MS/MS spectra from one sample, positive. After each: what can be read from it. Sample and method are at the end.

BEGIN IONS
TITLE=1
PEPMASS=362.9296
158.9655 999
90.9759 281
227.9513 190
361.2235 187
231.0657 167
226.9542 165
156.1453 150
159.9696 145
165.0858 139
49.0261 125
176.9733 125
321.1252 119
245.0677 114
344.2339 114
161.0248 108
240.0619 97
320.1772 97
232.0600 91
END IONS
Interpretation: Reads as inorganic or metal-containing ion. A better scan would help confirm this. Estimated probability 0.78. Elutes at 724 s.

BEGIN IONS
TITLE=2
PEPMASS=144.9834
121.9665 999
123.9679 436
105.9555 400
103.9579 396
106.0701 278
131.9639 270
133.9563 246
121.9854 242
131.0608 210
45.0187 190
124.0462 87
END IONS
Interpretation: Reads as inorganic or metal-containing ion. Estimated probability 0.80. Elutes at 745 s.

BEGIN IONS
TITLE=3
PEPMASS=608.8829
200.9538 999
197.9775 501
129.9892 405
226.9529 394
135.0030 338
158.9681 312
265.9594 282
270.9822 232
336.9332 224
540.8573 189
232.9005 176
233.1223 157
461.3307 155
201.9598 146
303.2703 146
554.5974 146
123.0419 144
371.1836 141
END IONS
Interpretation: Reads as inorganic or metal-containing ion. Estimated probability 0.65. Elutes at 717 s.

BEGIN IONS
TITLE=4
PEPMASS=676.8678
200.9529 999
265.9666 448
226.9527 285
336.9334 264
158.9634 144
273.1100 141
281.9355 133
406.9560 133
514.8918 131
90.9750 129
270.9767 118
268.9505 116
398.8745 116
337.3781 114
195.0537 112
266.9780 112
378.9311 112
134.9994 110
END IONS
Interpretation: Reads as inorganic or metal-containing ion. Estimated probability 0.65. Elutes at 712 s.

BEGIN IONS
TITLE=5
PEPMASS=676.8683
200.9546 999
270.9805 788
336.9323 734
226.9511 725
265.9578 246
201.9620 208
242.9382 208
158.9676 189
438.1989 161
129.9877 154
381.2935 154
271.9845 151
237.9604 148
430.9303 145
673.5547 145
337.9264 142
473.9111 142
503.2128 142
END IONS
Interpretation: Reads as inorganic or metal-containing ion. Estimated probability 0.65. Elutes at 719 s.

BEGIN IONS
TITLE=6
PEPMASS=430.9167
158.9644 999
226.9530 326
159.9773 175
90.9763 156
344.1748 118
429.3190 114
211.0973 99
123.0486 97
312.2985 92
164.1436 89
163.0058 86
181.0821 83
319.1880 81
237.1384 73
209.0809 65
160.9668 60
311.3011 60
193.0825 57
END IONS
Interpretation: Reads as inorganic or metal-containing ion. Estimated probability 0.80. Elutes at 720 s.

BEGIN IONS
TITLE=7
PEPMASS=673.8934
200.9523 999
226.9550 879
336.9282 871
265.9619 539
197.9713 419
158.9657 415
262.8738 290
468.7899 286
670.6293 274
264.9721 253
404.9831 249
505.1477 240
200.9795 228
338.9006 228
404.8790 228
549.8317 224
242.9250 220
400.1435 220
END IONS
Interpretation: Reads as inorganic or metal-containing ion. Estimated probability 0.65. Elutes at 730 s.

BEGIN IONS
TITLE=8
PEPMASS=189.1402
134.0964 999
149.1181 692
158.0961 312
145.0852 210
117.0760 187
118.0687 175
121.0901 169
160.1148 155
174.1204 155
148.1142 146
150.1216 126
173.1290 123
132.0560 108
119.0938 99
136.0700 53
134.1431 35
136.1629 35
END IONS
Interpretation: Ion formula probably C12H17N2+. Much of the strong signal is not assigned to this ion. Elutes at 733 s.

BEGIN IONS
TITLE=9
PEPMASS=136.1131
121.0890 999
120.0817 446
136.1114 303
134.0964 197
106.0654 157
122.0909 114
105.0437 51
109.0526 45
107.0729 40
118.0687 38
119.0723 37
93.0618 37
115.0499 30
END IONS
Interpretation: Ion formula probably C9H14N+. The call may need more than this one scan. Estimated probability 0.54. Elutes at 712 s.
Fragment ions: 136.1114 C9H14N+ precursor | 121.0890 C8H11N+• | 120.0817 C8H10N+ (CH4 lost) | 106.0654 C7H8N+ (C2H6 lost)

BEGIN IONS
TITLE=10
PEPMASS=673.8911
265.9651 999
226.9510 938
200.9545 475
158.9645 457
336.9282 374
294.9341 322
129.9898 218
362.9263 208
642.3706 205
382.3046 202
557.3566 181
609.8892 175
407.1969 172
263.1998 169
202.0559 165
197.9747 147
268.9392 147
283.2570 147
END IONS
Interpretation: Reads as inorganic or metal-containing ion. Estimated probability 0.65. Elutes at 733 s.

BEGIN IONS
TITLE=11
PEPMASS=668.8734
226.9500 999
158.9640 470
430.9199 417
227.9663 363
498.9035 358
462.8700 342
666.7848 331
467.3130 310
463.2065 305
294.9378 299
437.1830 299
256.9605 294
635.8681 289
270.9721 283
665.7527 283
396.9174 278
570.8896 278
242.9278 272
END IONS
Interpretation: Reads as inorganic or metal-containing ion. Estimated probability 0.65. Elutes at 747 s.

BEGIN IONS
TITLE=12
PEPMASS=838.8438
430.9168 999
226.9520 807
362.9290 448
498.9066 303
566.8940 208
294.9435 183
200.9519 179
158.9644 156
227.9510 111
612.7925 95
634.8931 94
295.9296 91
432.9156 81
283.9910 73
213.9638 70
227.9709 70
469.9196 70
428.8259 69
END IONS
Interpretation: Likely salt cluster ion: C12H12O24Na13+. Estimated probability 0.71. Elutes at 737 s.

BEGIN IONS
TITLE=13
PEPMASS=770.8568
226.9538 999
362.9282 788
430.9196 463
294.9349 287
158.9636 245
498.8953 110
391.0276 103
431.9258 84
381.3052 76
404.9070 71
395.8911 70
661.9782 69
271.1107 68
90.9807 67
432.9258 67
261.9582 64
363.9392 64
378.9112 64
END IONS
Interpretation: Likely salt cluster ion: C11H7O18F6Na10+. A better scan would help confirm this. Estimated probability 0.88. Elutes at 734 s.

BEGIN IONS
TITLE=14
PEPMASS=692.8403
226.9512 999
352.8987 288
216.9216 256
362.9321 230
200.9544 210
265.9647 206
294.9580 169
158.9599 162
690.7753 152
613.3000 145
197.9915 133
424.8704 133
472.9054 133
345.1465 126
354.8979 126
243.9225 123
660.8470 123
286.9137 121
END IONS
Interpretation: Reads as inorganic or metal-containing ion. Estimated probability 0.65. Elutes at 746 s.

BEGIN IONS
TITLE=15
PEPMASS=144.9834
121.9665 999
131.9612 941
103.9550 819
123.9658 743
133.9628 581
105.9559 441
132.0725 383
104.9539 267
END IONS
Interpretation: Reads as inorganic or metal-containing ion. Estimated probability 0.80. Elutes at 711 s.

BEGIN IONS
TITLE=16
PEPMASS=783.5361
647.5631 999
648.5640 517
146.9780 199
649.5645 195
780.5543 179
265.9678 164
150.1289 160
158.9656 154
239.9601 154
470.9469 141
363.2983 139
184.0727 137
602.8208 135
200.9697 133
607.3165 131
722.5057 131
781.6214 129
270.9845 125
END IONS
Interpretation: No confident formula. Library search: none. Elutes at 713 s.

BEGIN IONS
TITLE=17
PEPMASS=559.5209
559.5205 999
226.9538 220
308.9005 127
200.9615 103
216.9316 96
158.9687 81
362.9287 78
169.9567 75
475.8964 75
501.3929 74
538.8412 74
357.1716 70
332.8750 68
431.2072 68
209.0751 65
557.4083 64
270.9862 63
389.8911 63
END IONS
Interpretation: Reads as inorganic or metal-containing ion. Estimated probability 0.65. Elutes at 722 s.

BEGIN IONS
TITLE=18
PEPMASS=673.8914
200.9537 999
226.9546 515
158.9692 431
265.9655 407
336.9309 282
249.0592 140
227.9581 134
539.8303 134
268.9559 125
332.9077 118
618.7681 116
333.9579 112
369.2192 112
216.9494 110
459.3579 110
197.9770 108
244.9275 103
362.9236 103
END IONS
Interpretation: Reads as inorganic or metal-containing ion. Estimated probability 0.65. Elutes at 746 s.

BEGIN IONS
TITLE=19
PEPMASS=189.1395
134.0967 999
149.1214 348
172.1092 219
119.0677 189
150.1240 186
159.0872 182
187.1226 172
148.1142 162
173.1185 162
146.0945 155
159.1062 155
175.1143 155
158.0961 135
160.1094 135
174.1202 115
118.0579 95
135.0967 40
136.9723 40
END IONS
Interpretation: C12H17N2+; most likely C12H16N2 as [M+H]+. No structure assigned. Elutes at 734 s.

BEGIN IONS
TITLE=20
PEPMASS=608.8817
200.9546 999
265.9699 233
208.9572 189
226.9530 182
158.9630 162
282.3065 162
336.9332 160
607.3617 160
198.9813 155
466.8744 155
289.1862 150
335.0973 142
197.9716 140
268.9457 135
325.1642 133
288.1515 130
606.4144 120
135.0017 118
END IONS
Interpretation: Reads as inorganic or metal-containing ion. Estimated probability 0.65. Elutes at 719 s.

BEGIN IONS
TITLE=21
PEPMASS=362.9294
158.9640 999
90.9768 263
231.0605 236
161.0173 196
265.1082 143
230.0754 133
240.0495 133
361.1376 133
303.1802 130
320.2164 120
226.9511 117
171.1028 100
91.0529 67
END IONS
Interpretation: Reads as inorganic or metal-containing ion. A better scan would help confirm this. Estimated probability 0.78. Elutes at 754 s.

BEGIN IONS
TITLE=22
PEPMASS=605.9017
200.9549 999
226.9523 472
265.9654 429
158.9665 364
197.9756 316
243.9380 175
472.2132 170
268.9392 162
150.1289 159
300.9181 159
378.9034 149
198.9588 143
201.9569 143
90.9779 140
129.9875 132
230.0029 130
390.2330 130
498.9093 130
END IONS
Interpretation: Reads as inorganic or metal-containing ion. Estimated probability 0.65. Elutes at 723 s.

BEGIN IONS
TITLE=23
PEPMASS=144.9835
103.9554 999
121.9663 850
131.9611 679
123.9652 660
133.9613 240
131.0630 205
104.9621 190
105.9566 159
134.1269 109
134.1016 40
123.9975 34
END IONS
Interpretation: Reads as inorganic or metal-containing ion. Estimated probability 0.80. Elutes at 713 s.

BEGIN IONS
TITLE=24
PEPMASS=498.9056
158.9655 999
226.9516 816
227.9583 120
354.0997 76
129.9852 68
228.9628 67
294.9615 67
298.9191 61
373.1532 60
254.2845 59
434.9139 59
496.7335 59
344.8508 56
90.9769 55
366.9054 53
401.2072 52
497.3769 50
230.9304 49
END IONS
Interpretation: Reads as inorganic or metal-containing ion. Estimated probability 0.80. Elutes at 719 s.

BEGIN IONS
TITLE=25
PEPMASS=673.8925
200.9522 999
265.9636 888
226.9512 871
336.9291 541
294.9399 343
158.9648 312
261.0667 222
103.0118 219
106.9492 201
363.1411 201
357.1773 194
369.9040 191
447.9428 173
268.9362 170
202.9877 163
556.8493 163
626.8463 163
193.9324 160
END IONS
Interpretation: Reads as inorganic or metal-containing ion. Estimated probability 0.65. Elutes at 759 s.

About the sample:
Source: Homo sapiens
Mass spectrometer: maXis
Preparation in this study: Mucus samples analysed by UPLC-MS/MS on a maXis QTOF instrument.
Material: sinus mucus
Data set: CF sinusitis samples
